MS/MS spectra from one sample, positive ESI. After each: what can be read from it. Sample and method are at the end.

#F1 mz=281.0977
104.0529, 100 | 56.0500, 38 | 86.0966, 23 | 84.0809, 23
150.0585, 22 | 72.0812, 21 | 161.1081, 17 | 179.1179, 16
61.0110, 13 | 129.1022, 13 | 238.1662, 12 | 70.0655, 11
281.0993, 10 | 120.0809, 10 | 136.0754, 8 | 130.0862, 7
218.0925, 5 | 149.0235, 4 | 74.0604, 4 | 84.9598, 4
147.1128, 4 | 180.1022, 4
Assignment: Likely H-met-met-oh, CSCCC(N)C(=O)NC(CCSC)C(=O)O or a close isomer (C10H20N2O3S2, [M+H]+). Class: Carboxylic acids and derivatives. Retention 0.8 min.
Ranked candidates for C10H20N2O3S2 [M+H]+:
H-met-met-oh, CSCCC(N)C(=O)NC(CCSC)C(=O)O, p=0.73
something else, p=0.27
Peaks:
m/z 56.0500 C3H6N+
m/z 61.0110 C2H5S+
m/z 70.0655 C4H8N+
m/z 72.0812 C4H10N+
m/z 74.0604 C3H8NO+
m/z 84.0809 C5H10N+
m/z 86.0966 C5H12N+
m/z 104.0529 C4H10NS+
m/z 120.0809 C8H10N+
m/z 129.1022 C6H13N2O+
m/z 130.0862 C6H12NO2+
m/z 136.0754 C8H10NO+
m/z 149.0235 C8H5O3+
m/z 150.0585 C5H12NO2S+
m/z 161.1081 C10H13N2+
m/z 179.1179 C10H15N2O+
m/z 281.0993 precursor

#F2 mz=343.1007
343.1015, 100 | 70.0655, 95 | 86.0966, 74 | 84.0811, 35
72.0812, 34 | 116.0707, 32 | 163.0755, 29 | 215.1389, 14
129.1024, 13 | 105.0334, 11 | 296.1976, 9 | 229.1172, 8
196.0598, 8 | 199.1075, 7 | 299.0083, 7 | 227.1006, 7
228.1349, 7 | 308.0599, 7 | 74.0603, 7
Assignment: Low-mass fragments fit 116.0707 C5H10NO2+, 86.0966 C5H12N+, 84.0811 C5H10N+, 74.0603 C3H8NO+, 72.0812 C4H10N+, 70.0655 C4H8N+. Commonly read as 86.0966 (leucine or isoleucine immonium), 84.0811 (lysine or pipecolate immonium), 70.0655 (proline immonium), though other structures fit. No formula scored well. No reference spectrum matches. Retention 0.8 min.

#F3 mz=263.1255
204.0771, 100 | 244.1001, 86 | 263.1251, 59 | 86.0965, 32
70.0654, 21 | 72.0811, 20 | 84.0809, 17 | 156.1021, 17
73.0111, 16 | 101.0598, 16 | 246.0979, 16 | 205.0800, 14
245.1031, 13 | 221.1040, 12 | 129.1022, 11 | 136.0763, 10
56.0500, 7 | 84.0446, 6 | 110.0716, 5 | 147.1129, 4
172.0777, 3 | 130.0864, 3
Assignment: Low-mass fragments fit 86.0965 C5H12N+, 84.0809 C5H10N+, 84.0446 C4H6NO+, 72.0811 C4H10N+, 70.0654 C4H8N+, 56.0500 C3H6N+. Commonly read as 86.0965 (leucine or isoleucine immonium), 84.0809 (lysine or pipecolate immonium), 70.0654 (proline immonium), though other structures fit. No formula scored well. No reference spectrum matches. Retention 0.8 min.

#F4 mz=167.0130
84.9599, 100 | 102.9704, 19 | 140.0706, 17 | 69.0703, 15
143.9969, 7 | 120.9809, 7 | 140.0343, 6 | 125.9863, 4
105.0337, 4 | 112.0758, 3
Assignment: Probably not a sample metabolite as such: calcium adduct ion, CaC5H7N2O2+. Retention 0.8 min.

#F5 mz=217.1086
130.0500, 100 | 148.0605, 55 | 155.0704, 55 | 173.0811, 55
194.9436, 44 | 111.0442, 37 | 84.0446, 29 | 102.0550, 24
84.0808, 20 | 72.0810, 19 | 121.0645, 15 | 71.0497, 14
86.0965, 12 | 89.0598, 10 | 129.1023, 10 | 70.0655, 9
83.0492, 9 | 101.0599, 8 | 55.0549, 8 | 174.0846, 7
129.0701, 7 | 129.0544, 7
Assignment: Mass differences fit C6H10O4 to 71.0497. Low-mass fragments fit 89.0598 C4H9O2+, 86.0965 C5H12N+, 84.0808 C5H10N+, 84.0446 C4H6NO+, 72.0810 C4H10N+, 71.0497 C4H7O+, 70.0655 C4H8N+, 55.0549 C4H7+. Commonly read as 84.0808 (lysine or pipecolate immonium), 84.0446 (glutamate or glutamine fragment), though other structures fit. No formula scored well. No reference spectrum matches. Retention 0.7 min.

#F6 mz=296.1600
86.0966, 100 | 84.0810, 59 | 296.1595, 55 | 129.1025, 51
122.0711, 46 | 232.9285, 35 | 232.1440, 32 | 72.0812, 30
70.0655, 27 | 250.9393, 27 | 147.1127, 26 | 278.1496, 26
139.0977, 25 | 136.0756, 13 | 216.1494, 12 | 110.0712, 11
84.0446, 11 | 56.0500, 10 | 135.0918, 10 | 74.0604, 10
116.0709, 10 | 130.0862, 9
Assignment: Best ion formula, uncertain: C14H22N3O4+. This scan alone may not settle the call. Retention 0.8 min.
Peaks:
m/z 56.0500 C3H6N+
m/z 70.0655 C4H8N+
m/z 72.0812 C4H10N+
m/z 74.0604 C3H8NO+
m/z 84.0446 C4H6NO+
m/z 84.0810 C5H10N+
m/z 86.0966 C5H12N+
m/z 110.0712 C5H8N3+
m/z 116.0709 C5H10NO2+
m/z 122.0711 C6H8N3+
m/z 129.1025 C6H13N2O+
m/z 130.0862 C6H12NO2+
m/z 135.0918 C8H11N2+
m/z 136.0756 C8H10NO+
m/z 147.1127 C6H15N2O2+
m/z 216.1494 C13H18N3+
m/z 232.1440 C13H18N3O+
m/z 278.1496 C14H20N3O3+
m/z 296.1595 precursor

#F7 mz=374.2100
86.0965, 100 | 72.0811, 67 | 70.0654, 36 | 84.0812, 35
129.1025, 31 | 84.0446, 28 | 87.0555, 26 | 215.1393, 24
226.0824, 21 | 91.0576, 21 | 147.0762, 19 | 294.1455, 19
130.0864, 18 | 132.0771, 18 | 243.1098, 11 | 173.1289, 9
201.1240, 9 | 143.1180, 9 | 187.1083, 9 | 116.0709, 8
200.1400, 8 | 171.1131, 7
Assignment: Low-mass fragments fit 147.0762 C5H11N2O3+, 129.1025 C6H13N2O+, 116.0709 C5H10NO2+, 87.0555 C3H7N2O+, 86.0965 C5H12N+, 84.0812 C5H10N+, 84.0446 C4H6NO+, 72.0811 C4H10N+, 70.0654 C4H8N+. Commonly read as 86.0965 (leucine or isoleucine immonium), 84.0812 (lysine or pipecolate immonium), 84.0446 (glutamate or glutamine fragment), though other structures fit. Tentative formulas, best first: C17H32N3O4S+ (92% of fragment height). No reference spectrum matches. Retention 0.7 min.

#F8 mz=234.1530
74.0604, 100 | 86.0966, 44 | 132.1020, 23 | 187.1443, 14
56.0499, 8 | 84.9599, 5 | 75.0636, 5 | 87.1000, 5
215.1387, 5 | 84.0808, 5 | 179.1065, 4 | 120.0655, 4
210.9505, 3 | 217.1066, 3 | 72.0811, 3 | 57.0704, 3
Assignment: [M+H]+ of C10H20N2O4; a weak lead is Ile-Thr, CCC(C)C(N)C(=O)NC(C(=O)O)C(C)O or something close to it. Class: Carboxylic acids and derivatives. What was isolated is the M+1 isotope of that ion. Retention 0.7 min.

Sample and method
Organism or sample type: Rattus norvegicus
Mass spectrometer: Q Exactive
Material: feces
Dataset: ONR RatStudy
